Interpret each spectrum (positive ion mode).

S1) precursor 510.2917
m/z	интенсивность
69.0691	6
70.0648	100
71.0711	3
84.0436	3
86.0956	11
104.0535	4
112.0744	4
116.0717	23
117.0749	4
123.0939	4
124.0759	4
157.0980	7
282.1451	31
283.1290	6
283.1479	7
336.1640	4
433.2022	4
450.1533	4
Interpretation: Likely formula C24H39N5O7 ([M+H]+, ion C24H40N5O7+). Class: Polypeptides. Confidence 0.90. Retention time: 636 s.
Chance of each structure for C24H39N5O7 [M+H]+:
0.16 CCC(C)C(NC(=O)C1CCCN1C(=O)C(CO)NC(=O)C1CCCN1)C(=O)N1CCCC1C(=O)O (in silico)
0.05 CCC(C)C(NC(=O)C1CCCN1C(=O)C1CCCN1C(=O)C(N)CO)C(=O)N1CCCC1C(=O)O (in silico)
0.79 something else
Fragment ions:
283.1290 C13H19N2O5+
282.1451 C13H20N3O4+
157.0980 C7H13N2O2+
116.0717 C5H10NO2+
86.0956 C5H12N+
70.0648 C4H8N+
69.0691 C5H9+

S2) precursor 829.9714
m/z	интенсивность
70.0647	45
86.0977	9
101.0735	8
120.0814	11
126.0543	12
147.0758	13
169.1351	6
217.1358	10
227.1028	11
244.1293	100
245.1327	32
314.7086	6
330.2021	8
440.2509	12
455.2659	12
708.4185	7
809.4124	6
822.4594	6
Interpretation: By mass alone: 120.0814 C8H10N+, 70.0647 C4H8N+. Possible markers: 70.0647 (proline immonium). Formula: undetermined. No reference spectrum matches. Retention time: 638 s.

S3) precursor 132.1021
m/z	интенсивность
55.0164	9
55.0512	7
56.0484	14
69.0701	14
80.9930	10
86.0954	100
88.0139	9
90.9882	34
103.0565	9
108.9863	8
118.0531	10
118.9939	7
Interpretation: Composition C6H14NO2+; not identified further. A better scan would help confirm this. Retention time: 635 s.

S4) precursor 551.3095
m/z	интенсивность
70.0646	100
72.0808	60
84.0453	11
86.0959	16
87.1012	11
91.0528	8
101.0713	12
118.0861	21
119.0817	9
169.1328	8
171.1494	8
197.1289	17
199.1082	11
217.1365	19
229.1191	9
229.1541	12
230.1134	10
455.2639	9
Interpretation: By mass alone: 119.0817 C4H11N2O2+, 118.0861 C5H12NO2+, 101.0713 C4H9N2O+, 86.0959 C5H12N+, 84.0453 C4H6NO+, 72.0808 C4H10N+, 70.0646 C4H8N+. Possible markers: 86.0959 (leucine or isoleucine immonium), 70.0646 (proline immonium). Formula: undetermined. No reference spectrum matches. Retention time: 636 s.

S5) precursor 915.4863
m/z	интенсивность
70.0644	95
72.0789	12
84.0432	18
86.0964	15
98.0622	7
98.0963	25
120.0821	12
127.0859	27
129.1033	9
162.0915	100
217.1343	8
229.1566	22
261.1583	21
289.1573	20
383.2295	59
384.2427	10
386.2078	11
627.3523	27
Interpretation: By mass alone: 98.0963 C6H12N+, 86.0964 C5H12N+, 70.0644 C4H8N+. Possible markers: 86.0964 (leucine or isoleucine immonium), 70.0644 (proline immonium). Formula: undetermined. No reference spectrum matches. Retention time: 638 s.

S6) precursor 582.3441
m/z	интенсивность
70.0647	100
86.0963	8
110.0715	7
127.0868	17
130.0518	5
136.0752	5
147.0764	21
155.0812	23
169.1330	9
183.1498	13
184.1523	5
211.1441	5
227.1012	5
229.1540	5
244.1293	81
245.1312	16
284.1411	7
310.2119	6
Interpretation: By mass alone: 147.0764 C5H11N2O3+, 127.0868 C6H11N2O+, 110.0715 C5H8N3+, 86.0963 C5H12N+, 70.0647 C4H8N+. Possible markers: 70.0647 (proline immonium). Formula: undetermined. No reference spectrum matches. Retention time: 641 s.

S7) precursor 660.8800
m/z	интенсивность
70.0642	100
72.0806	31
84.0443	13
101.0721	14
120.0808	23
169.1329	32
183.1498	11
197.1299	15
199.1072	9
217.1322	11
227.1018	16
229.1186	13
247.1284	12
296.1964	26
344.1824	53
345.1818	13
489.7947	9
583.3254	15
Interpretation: By mass alone: 120.0808 C8H10N+, 84.0443 C4H6NO+, 72.0806 C4H10N+. Possible markers: 120.0808 (phenylalanine immonium). Formula: undetermined. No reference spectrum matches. Retention time: 641 s.

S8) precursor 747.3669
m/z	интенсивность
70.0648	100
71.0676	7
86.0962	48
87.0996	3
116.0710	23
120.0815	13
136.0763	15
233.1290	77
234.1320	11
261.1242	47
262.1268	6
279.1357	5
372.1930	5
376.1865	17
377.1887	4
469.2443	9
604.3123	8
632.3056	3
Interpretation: By mass alone: 136.0763 C8H10NO+, 120.0815 C8H10N+, 116.0710 C5H10NO2+, 86.0962 C5H12N+, 70.0648 C4H8N+. Possible markers: 136.0763 (tyrosine immonium), 86.0962 (leucine or isoleucine immonium), 70.0648 (proline immonium). Formula: undetermined. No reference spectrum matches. Retention time: 639 s.

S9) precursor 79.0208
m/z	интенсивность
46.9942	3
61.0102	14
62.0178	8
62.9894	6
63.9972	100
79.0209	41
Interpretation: [M+H]+ of C2H6OS, probably Dimethyl sulfoxide, C[S+](C)[O-]. Confidence 0.78. Retention time: 635 s.
Chance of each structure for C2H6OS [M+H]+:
0.78 Dimethyl sulfoxide, C[S+](C)[O-]
0.22 something else
Fragment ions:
79.0209 precursor
62.9894 CH3OS+ (CH4 lost)
61.0102 C2H5S+ (H2O lost)

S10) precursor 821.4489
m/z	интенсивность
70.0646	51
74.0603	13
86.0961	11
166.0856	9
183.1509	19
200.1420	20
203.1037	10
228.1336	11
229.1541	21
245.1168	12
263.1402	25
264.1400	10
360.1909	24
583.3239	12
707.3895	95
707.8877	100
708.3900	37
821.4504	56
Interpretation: By mass alone: 86.0961 C5H12N+, 74.0603 C3H8NO+, 70.0646 C4H8N+. Possible markers: 70.0646 (proline immonium). Formula: undetermined. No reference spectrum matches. Retention time: 641 s.

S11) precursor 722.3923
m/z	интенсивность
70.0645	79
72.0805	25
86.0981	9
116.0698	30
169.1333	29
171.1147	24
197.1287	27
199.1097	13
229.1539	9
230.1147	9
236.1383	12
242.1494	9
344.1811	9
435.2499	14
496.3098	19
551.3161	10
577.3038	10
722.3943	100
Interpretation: By mass alone: 72.0805 C4H10N+, 70.0645 C4H8N+. Possible markers: 70.0645 (proline immonium). Formula: undetermined. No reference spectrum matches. Retention time: 641 s.

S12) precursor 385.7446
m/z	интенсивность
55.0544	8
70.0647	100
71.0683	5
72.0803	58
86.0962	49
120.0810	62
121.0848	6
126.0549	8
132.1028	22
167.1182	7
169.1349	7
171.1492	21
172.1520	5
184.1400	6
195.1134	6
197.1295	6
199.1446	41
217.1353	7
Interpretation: By mass alone: 167.1182 C9H15N2O+, 132.1028 C6H14NO2+, 120.0810 C8H10N+, 86.0962 C5H12N+, 72.0803 C4H10N+, 70.0647 C4H8N+, 55.0544 C4H7+. Possible markers: 120.0810 (phenylalanine immonium), 86.0962 (leucine or isoleucine immonium), 70.0647 (proline immonium). Formula: undetermined. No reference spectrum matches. Retention time: 635 s.

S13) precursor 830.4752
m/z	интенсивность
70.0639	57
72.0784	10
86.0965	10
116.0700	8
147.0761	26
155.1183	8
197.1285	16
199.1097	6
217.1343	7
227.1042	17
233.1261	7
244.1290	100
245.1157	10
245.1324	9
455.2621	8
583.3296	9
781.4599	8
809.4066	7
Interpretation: By mass alone: 155.1183 C8H15N2O+, 147.0761 C5H11N2O3+, 116.0700 C5H10NO2+, 86.0965 C5H12N+. Formula: undetermined. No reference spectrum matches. Retention time: 639 s.

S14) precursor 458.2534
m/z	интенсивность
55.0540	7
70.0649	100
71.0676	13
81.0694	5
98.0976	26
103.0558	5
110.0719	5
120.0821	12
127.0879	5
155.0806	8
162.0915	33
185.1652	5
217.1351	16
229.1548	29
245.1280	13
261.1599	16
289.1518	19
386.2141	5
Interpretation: By mass alone: 81.0694 C6H9+, 70.0649 C4H8N+, 55.0540 C4H7+. Possible markers: 70.0649 (proline immonium). Formula: undetermined. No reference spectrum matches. Retention time: 638 s.

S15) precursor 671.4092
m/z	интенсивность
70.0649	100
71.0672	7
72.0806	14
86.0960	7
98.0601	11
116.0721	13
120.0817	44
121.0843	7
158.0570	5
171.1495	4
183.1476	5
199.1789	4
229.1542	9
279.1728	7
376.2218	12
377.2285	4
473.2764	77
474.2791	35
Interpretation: Tentative composition C35H55N6O7+. Confidence 0.52. Retention time: 637 s.
Chance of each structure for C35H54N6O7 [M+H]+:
0.13 CC(C)CC(NC(=O)C(Cc1ccccc1)NC(=O)C1CCCN1C(=O)C1CCCN1C(=O)C(NC(=O)C(N)C(C)C)C(C)C)C(=O)O
0.87 something else
Fragment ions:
473.2764 C25H37N4O5+ (C10H18N2O2 lost)
229.1542 C11H21N2O3+
171.1495 C9H19N2O+
158.0570 C5H8N3O3+
120.0817 C8H10N+
98.0601 C5H8NO+
86.0960 C5H12N+
72.0806 C4H10N+
70.0649 C4H8N+

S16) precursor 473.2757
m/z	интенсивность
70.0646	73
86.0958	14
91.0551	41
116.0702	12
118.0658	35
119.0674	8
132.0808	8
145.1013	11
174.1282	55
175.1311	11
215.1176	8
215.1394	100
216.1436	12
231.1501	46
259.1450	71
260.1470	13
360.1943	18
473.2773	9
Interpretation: Tentative composition C25H37N4O5+. Confidence 0.71. Retention time: 636 s.
Fragment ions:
473.2773 precursor
259.1450 C15H19N2O2+
231.1501 C14H19N2O+
215.1394 C10H19N2O3+
215.1176 C13H15N2O+
174.1282 C12H16N+
145.1013 C11H13+
132.0808 C9H10N+
118.0658 C8H8N+
116.0702 C5H10NO2+
91.0551 C7H7+
86.0958 C5H12N+
70.0646 C4H8N+

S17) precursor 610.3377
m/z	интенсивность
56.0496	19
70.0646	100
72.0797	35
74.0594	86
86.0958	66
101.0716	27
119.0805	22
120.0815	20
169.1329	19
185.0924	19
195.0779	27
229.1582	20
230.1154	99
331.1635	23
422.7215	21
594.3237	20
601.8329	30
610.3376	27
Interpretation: By mass alone: 120.0815 C8H10N+, 101.0716 C4H9N2O+, 86.0958 C5H12N+, 74.0594 C3H8NO+, 70.0646 C4H8N+, 56.0496 C3H6N+. Possible markers: 120.0815 (phenylalanine immonium), 86.0958 (leucine or isoleucine immonium), 70.0646 (proline immonium). Formula: undetermined. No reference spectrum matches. Retention time: 638 s.

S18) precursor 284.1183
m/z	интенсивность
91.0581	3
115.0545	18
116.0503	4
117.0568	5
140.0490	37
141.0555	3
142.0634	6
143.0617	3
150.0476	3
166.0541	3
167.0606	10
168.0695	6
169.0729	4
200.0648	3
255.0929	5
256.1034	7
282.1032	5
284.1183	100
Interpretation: Likely formula C19H13N3 ([M+H]+, ion C19H14N3+). A better scan would help confirm this. Confidence 0.79. Retention time: 634 s.
Chance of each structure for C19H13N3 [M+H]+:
0.27 Eudistomin U, c1ccc2c(-c3nccc4c3[nH]c3ccccc34)c[nH]c2c1
0.09 Marinoquinoline E, c1ccc2c(c1)nc(-c1c[nH]c3ccccc13)c1[nH]ccc12
0.04 1-(2H-indol-3-yl)-9H-pyrido[3,4-b]indole, c1ccc2c(c1)=NCC=2c1nccc2c1[nH]c1ccccc12
0.60 something else
Fragment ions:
284.1183 precursor
255.0929 C18H11N2+ (CH3N lost)
167.0606 C11H7N2+ (C8H7N lost)
140.0490 C10H6N+ (C9H8N2 lost)
116.0503 C8H6N+ (C11H8N2 lost)
115.0545 C9H7+ (C10H7N3 lost)

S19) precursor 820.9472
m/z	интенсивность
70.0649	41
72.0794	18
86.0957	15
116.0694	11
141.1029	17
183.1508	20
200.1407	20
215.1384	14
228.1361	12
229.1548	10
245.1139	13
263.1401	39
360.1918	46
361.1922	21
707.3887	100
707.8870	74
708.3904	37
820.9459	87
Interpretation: By mass alone: 141.1029 C7H13N2O+, 70.0649 C4H8N+. Possible markers: 70.0649 (proline immonium). Formula: undetermined. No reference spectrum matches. Retention time: 642 s.

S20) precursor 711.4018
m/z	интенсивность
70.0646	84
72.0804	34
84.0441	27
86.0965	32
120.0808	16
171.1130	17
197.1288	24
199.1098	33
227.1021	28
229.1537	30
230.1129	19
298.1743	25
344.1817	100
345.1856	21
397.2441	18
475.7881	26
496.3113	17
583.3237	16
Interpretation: By mass alone: 120.0808 C8H10N+, 86.0965 C5H12N+, 84.0441 C4H6NO+, 72.0804 C4H10N+, 70.0646 C4H8N+. Possible markers: 120.0808 (phenylalanine immonium), 86.0965 (leucine or isoleucine immonium), 84.0441 (glutamate or glutamine fragment). Formula: undetermined. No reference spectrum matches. Retention time: 638 s.

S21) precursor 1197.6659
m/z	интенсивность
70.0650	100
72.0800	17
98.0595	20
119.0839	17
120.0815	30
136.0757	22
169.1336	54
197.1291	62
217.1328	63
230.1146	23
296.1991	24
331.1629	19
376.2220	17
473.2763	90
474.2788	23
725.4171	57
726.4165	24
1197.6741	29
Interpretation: By mass alone: 120.0815 C8H10N+, 70.0650 C4H8N+. Possible markers: 120.0815 (phenylalanine immonium), 70.0650 (proline immonium). Formula: undetermined. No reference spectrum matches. Retention time: 641 s.

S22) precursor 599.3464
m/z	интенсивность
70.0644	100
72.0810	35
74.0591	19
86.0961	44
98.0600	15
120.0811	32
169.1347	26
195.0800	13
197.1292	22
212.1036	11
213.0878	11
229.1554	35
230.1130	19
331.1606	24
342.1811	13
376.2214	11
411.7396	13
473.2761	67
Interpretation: By mass alone: 169.1347 C9H17N2O+, 120.0811 C8H10N+, 86.0961 C5H12N+, 72.0810 C4H10N+, 70.0644 C4H8N+. Possible markers: 120.0811 (phenylalanine immonium), 86.0961 (leucine or isoleucine immonium), 70.0644 (proline immonium). Formula: undetermined. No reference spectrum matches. Retention time: 637 s.

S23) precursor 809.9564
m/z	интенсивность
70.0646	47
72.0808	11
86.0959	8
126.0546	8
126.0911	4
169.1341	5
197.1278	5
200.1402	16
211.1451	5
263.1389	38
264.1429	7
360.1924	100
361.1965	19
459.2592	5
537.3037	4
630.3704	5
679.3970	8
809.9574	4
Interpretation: By mass alone: 86.0959 C5H12N+, 72.0808 C4H10N+, 70.0646 C4H8N+. Possible markers: 70.0646 (proline immonium). Formula: undetermined. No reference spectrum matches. Retention time: 643 s.

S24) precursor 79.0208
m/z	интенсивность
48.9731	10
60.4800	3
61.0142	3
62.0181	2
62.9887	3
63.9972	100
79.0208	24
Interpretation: [M+H]+ of C2H6OS, probably Dimethyl sulfoxide, C[S+](C)[O-]. Confidence 0.78. Retention time: 634 s.
Chance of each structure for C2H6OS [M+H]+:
0.78 Dimethyl sulfoxide, C[S+](C)[O-]
0.22 something else

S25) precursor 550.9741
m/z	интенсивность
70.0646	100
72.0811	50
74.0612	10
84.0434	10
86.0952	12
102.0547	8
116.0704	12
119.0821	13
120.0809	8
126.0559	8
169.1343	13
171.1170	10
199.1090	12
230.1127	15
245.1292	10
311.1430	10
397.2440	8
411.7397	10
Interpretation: By mass alone: 171.1170 C13H15+, 169.1343 C9H17N2O+, 126.0559 C6H8NO2+, 120.0809 C8H10N+, 116.0704 C5H10NO2+, 102.0547 C4H8NO2+, 72.0811 C4H10N+, 70.0646 C4H8N+. Possible markers: 70.0646 (proline immonium). Formula: undetermined. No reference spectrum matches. Retention time: 636 s.

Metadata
Source: Pseudomonas aeruginosa
Acquired on: timsTOF Pro
Strain: isolate F1864
Method: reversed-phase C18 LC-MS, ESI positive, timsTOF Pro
Time: grown to OD600 about 2
Medium: LB medium
Extract: methanol
Material: bacterial cell pellet
Data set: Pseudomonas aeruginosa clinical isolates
Keywords: Pseudomonas aeruginosa
